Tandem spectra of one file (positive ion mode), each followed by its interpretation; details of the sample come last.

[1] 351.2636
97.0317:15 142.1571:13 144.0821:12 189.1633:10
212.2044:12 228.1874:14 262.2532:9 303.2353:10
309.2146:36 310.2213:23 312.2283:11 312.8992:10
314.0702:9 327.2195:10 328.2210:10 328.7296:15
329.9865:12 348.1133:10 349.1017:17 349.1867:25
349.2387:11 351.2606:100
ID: Losses from the precursor: C3H6 to 309.2146. Fragments with one fitting formula: 142.1571 C9H20N+. Elutes at 11.1 min.

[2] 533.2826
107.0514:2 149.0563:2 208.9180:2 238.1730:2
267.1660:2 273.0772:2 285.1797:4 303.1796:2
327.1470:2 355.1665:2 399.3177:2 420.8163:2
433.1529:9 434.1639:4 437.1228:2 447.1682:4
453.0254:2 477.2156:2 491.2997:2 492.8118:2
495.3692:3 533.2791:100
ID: [M+H]+ of C35H36N2O3; a weak lead is 2-Anilino-3-methyl-6-(dibutylamino)fluoran, CCCCN(CCCC)c1ccc2c(c1)Oc1cc(C)c(Nc3ccccc3)cc1C21OC(=O)c2ccccc21 or something close to it. Elutes at 11.2 min.

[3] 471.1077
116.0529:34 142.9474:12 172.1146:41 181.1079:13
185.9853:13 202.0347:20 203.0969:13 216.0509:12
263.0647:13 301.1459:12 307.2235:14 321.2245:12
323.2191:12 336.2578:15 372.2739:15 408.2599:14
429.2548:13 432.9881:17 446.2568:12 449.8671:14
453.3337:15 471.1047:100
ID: Tentative formulas, best first: C19H23N2O10S+ (44% of fragment height). Elutes at 12.0 min.

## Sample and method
Organism or sample type: Fusobacterium nucleatum
Instrument: maXis
Material: biofilm extract
Data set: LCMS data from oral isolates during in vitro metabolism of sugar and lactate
